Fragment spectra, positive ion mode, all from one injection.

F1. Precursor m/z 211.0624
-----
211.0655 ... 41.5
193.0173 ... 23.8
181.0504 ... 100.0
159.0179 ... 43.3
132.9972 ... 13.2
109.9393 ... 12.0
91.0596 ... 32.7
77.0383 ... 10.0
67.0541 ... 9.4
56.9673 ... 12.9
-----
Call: Losses from the precursor: CH2O to 181.0504. It comes off at 3.8 min.

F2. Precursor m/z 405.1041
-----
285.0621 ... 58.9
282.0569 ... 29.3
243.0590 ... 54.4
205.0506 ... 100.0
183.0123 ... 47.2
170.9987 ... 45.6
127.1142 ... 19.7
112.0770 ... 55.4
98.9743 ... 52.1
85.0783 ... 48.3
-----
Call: Fragments with one fitting formula: 112.0770 C6H10NO+. It comes off at 2.2 min.

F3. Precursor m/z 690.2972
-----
690.2959 ... 95.2 precursor
541.2278 ... 24.6 C26H37O12+
457.1837 ... 55.3
379.1691 ... 37.8 C27H23O2+
361.1642 ... 93.8 C20H25O6+
343.1573 ... 99.0
329.1404 ... 57.9 C19H21O5+
301.1484 ... 22.6 C11H25O9+
297.1483 ... 100.0 C19H21O3+
283.1330 ... 78.1 C18H19O3+
-----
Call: Tentative composition C31H48NO16+. Confidence 0.83. It comes off at 2.5 min.

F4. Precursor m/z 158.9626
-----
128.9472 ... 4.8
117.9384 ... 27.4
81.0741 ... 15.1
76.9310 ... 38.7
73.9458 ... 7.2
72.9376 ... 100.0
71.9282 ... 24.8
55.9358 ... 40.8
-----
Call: Reads as inorganic or metal-containing ion. Confidence 0.80. It comes off at 0.1 min.

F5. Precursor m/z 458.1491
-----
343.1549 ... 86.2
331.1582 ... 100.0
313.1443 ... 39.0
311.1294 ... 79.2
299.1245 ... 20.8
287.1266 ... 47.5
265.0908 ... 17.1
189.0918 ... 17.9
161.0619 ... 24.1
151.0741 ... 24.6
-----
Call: Unknown. It comes off at 3.1 min.

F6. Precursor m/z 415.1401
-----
261.0784 ... 100.0 C14H13O5+
233.0855 ... 59.4
233.0777 ... 48.8
228.0467 ... 26.2
201.0581 ... 50.4
173.0594 ... 66.2 C11H9O2+
167.0718 ... 33.2 C9H11O3+
145.0649 ... 72.9 C10H9O+
127.0553 ... 36.4 C10H7+
117.0711 ... 38.0 C9H9+
-----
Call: Tentative composition C22H23O8+. Confidence 0.64. It comes off at 3.0 min.

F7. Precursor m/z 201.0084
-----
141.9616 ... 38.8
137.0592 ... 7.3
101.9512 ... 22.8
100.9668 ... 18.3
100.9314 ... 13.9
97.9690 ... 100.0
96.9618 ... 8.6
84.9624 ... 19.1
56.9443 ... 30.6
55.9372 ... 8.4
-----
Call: Reads as inorganic or metal-containing ion. Confidence 0.80. It comes off at 3.4 min.

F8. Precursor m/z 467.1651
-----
331.0867 ... 12.0
305.1124 ... 76.1 C15H17N2O5+
287.1070 ... 11.2
259.1005 ... 8.0
199.0896 ... 9.3
172.0742 ... 36.8
148.0602 ... 33.0 C5H10NO4+
130.0644 ... 100.0 C9H8N+
102.0570 ... 7.5
88.0405 ... 7.7 C3H6NO2+
-----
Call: [M+H]+ of C21H26N2O10; a weak lead is COC(=O)CC(NC(=O)Cc1cn(C2OC(CO)C(O)C(O)C2O)c2ccccc12)C(=O)O or something close to it. Likely class: Nucleoside and nucleotide analogues. Confidence 0.51. It comes off at 2.5 min.
Candidates for C21H26N2O10 [M+H]+, with the chance of each: COC(=O)CC(NC(=O)Cc1cn(C2OC(CO)C(O)C(O)C2O)c2ccccc12)C(=O)O (14%); COC(=O)C(CC(=O)O)NC(=O)Cc1cn(C2OC(CO)C(O)C(O)C2O)c2ccccc12 (5%); something else (81%)

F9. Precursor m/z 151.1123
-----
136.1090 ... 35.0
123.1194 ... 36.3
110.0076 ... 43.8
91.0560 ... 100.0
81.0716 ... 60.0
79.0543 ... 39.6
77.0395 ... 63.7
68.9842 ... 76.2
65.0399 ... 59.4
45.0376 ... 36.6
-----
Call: Ion formula C10H15O+; adduct and structure open. Some main peaks are unassigned, so the spectrum may be mixed. It comes off at 2.2 min.

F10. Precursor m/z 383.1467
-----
323.1328 ... 100.0
293.0789 ... 22.3 C18H13O4+
292.1104 ... 13.5
291.1008 ... 61.0 C19H15O3+
276.0710 ... 17.0
263.1040 ... 20.3
248.0844 ... 21.9
231.0851 ... 29.0 C10H15O6+
203.0870 ... 13.2 C16H11+
202.0791 ... 14.5
-----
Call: Likely formula C22H22O6 ([M+H]+, ion C22H23O6+). Confidence 0.73. It comes off at 3.4 min.
Candidates, with the chance of each: COc1cc(-c2c(C)c(COC(C)=O)cc3cc(OC)c(O)cc23)ccc1O as [M+H]+ (in silico) (7%); COc1cc(C2Oc3c(OC)cc(C=CCO)cc3C2COC(C)=O)ccc1O as [M+H-H2O]+ (in silico) (3%); something else (90%)

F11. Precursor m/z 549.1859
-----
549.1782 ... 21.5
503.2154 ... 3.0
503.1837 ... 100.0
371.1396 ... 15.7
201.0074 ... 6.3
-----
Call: Losses from the precursor: CH2O2 to 503.1837. Formula candidates: C29H29N2O9+ (score 0.26, explains 91%). It comes off at 2.6 min.

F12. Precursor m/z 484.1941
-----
383.1481 ... 5.2
347.1318 ... 14.9 C15H23O9+
305.1107 ... 100.0
273.0850 ... 19.5
172.0751 ... 25.9 C11H10NO+
154.1390 ... 3.3
148.0591 ... 33.4 C5H10NO4+
130.0654 ... 64.3 C9H8N+
102.0541 ... 6.1 C4H8NO2+
85.0294 ... 3.1
-----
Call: Tentative composition C21H30N3O10+. This ion alone may not settle the call. Confidence 0.84. It comes off at 2.5 min.

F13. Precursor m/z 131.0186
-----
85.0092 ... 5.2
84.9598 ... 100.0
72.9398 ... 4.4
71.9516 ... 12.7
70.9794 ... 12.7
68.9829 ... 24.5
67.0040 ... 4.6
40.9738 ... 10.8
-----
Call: Reads as inorganic or metal-containing ion. Confidence 0.80. It comes off at 0.6 min.

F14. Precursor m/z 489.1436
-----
489.1438 ... 100.0 precursor
385.1491 ... 14.5
369.1184 ... 6.3
360.1057 ... 21.1 C16H19NNaO7+
325.1039 ... 1.5
299.0795 ... 1.4
143.0293 ... 2.0
-----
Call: Likely formula C21H26N2O10 ([M+Na]+, ion C21H26N2NaO10+). This ion alone may not settle the call. Confidence 0.85. It comes off at 2.5 min.

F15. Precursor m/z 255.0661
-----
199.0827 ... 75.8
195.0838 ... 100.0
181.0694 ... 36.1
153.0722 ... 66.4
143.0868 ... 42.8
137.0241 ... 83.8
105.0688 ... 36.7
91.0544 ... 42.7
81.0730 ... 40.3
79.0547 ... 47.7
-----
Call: Unknown. It comes off at 3.7 min.

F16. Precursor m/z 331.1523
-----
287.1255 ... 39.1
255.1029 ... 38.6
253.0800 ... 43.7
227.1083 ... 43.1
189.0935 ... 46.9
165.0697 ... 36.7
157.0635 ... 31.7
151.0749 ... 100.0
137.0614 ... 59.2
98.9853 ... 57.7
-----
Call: Likely formula C19H22O5 ([M+H]+, ion C19H23O5+). It comes off at 3.4 min.

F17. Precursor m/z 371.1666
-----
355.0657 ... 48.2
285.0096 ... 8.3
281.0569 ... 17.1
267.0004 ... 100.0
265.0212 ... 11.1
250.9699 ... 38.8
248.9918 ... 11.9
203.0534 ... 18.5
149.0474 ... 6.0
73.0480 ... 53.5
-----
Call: Ion formula C16H28NaO8+; adduct and structure open. This ion alone may not settle the call. Some main peaks are unassigned, so the spectrum may be mixed. It comes off at 2.1 min.

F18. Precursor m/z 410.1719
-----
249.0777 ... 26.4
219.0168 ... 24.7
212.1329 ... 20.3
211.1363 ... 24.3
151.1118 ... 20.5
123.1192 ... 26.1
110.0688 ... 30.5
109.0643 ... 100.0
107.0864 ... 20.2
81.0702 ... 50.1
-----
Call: Fragments with one fitting formula: 107.0864 C8H11+, 81.0702 C6H9+. It comes off at 2.9 min.

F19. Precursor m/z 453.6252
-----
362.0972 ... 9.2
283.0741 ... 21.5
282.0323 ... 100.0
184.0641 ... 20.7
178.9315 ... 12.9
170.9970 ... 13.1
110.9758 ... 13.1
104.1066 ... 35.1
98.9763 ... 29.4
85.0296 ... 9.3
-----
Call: Fragments with one fitting formula: 104.1066 C5H14NO+, 85.0296 C4H5O2+. Often a marker: 104.1066 (choline); isomers are possible. It comes off at 0.7 min.

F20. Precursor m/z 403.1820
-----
325.1129 ... 21.8 C12H21O10+
169.0348 ... 23.5 C4H9O7+
163.0606 ... 84.3 C6H11O5+
157.0250 ... 15.1
145.0497 ... 85.7 C6H9O4+
145.0194 ... 10.4
143.0233 ... 28.7
127.0403 ... 68.6 C6H7O3+
97.0287 ... 22.9 C5H5O2+
85.0302 ... 100.0 C4H5O2+
-----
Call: Tentative composition C15H31O12+. Confidence 0.57. It comes off at 0.7 min.

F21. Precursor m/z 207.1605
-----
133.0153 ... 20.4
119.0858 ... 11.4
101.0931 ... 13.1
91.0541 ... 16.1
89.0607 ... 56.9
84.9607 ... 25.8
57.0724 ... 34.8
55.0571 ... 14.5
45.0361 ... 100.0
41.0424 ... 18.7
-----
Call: Tentatively Triethylene glycol monobutyl ether, CCCCOCCOCCOCCO (C10H22O4, [M+H]+). Some main peaks are unassigned, so the spectrum may be mixed. It comes off at 3.5 min.

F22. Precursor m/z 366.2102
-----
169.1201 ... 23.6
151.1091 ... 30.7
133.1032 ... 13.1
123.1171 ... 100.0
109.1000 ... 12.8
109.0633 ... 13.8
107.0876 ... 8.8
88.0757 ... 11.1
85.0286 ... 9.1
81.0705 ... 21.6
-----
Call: Fragments with one fitting formula: 123.1171 C9H15+, 88.0757 C4H10NO+, 85.0286 C4H5O2+, 81.0705 C6H9+. It comes off at 2.1 min.

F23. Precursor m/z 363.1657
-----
261.0525 ... 15.4
261.0365 ... 5.1
217.0530 ... 23.5
191.0961 ... 8.8
173.0824 ... 23.0 C8H13O4+
160.9906 ... 6.1
155.0707 ... 35.7 C8H11O3+
105.0555 ... 11.4 C4H9O3+
87.0454 ... 50.3 C4H7O2+
69.0352 ... 100.0 C4H5O+
-----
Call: Likely CC(O)CC(=O)OC(C)CC(=O)OC(C)CC(=O)OC(C)CC(=O)O (C16H26O9, [M+H]+). Confidence 0.70. It comes off at 3.8 min.
Candidates for C16H26O9 [M+H]+, with the chance of each: CC(O)CC(=O)OC(C)CC(=O)OC(C)CC(=O)OC(C)CC(=O)O (70%); something else (30%)

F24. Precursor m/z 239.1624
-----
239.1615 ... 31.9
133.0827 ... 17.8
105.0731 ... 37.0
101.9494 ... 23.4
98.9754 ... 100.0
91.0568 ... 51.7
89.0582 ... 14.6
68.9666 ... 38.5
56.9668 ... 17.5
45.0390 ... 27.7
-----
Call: Tentative composition C12H24NaO3+. This ion alone may not settle the call. Some main peaks are unassigned, so the spectrum may be mixed. It comes off at 0.9 min.

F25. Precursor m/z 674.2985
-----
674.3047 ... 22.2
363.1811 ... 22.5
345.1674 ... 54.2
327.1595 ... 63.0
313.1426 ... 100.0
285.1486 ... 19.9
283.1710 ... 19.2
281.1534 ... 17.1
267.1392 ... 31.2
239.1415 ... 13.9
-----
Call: Formula candidates: C31H48NO15+ (score 0.15, explains 97%). It comes off at 2.7 min.

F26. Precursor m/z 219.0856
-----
119.0862 ... 12.5
97.9667 ... 17.0
97.0291 ... 16.9 C5H5O2+
85.0290 ... 100.0 C4H5O2+
69.0373 ... 19.0
45.0347 ... 3.8
43.0208 ... 3.8
-----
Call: Tentative composition C9H15O6+. Confidence 0.51. It comes off at 1.0 min.

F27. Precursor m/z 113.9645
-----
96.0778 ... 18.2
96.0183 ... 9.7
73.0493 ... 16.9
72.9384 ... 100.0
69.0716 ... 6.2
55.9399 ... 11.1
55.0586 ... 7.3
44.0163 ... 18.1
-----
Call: Unknown. It comes off at 0.1 min.

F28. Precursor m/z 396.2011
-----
331.1519 ... 91.7 C19H23O5+
313.1400 ... 89.2
207.0984 ... 39.0
189.0863 ... 77.2
163.0756 ... 61.9 C10H11O2+
162.0611 ... 24.7
161.0599 ... 100.0 C10H9O2+
151.0754 ... 61.9 C9H11O2+
149.0224 ... 23.7 C8H5O3+
137.0589 ... 61.2 C8H9O2+
-----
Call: Tentatively 4,7,9,9'-Tetrahydroxy-3,3'-dimethoxy-8-O-4'-neolignan, COc1cc(C(O)C(CO)Oc2ccc(CCCO)cc2OC)ccc1O (C20H26O7, [M+NH4]+). Confidence 0.68. It comes off at 2.8 min.
Candidates for C20H26O7 [M+NH4]+, with the chance of each: 4,7,9,9'-Tetrahydroxy-3,3'-dimethoxy-8-O-4'-neolignan, COc1cc(C(O)C(CO)Oc2ccc(CCCO)cc2OC)ccc1O (68%); something else (32%)

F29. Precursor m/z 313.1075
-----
213.0729 ... 5.9
209.0788 ... 12.7
177.0548 ... 100.0 C10H9O3+
149.0595 ... 14.0 C9H9O2+
145.0673 ... 4.6
145.0277 ... 98.4 C9H5O2+
134.0345 ... 4.8
117.0339 ... 44.2 C8H5O+
91.0570 ... 5.5
89.0388 ... 24.6 C7H5+
-----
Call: Likely formula C18H16O5 ([M+H]+, ion C18H17O5+). Confidence 0.84. It comes off at 3.7 min.
Candidates, with the chance of each: phenacyl 3-(4-hydroxy-3-methoxyphenyl)prop-2-enoate, COc1cc(C=CC(=O)OCC(=O)c2ccccc2)ccc1O as [M+H]+ (17%); 2-Feruloyl-1-(4-Hydroxyphenyl)-1,2-ethanediol, COc1cc(C=CC(=O)OCC(O)c2ccc(O)cc2)ccc1O as [M+H-H2O]+ (9%); something else (74%)

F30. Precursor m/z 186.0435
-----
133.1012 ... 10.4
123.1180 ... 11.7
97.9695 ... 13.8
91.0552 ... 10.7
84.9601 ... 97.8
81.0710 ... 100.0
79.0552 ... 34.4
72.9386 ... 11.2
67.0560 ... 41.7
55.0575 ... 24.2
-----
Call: Fragments with one fitting formula: 81.0710 C6H9+, 79.0552 C6H7+. It comes off at 3.4 min.

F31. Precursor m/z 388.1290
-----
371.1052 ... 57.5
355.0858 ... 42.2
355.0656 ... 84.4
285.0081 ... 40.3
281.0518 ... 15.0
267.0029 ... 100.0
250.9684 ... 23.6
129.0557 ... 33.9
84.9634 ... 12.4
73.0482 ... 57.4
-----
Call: Reads as siloxane background ion. Confidence 0.95. It comes off at 1.4 min.

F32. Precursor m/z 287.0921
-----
181.0627 ... 16.7
162.0682 ... 59.3
161.0603 ... 100.0 C10H9O2+
147.0436 ... 33.9 C9H7O2+
139.0406 ... 25.6 C7H7O3+
137.0610 ... 60.0 C8H9O2+
118.0404 ... 13.5
111.0509 ... 13.1
105.0717 ... 12.7 C8H9+
79.0543 ... 24.8 C6H7+
-----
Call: Likely formula C16H14O5 ([M+H]+, ion C16H15O5+). Confidence 0.86. It comes off at 3.8 min.

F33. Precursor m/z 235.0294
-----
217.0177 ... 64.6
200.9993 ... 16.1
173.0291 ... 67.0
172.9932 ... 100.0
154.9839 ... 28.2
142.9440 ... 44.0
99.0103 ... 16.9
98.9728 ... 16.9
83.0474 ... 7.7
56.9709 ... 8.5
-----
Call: Losses from the precursor: H2O to 217.0177. It comes off at 3.5 min.

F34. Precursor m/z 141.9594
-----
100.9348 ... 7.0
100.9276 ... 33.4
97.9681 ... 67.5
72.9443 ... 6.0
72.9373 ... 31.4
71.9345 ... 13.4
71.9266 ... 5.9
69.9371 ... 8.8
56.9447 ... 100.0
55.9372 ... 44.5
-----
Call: Reads as inorganic or metal-containing ion. Confidence 0.80. It comes off at 0.1 min.

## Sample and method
Source given for the study: unidentified soil organisms
MS platform: TripleTOF 5600
Method: positive mode, TripleTOF 5600
Material: soil
Title: Nitrogen deposition soil samples
Keywords: untargeted soil metabolomics
Repository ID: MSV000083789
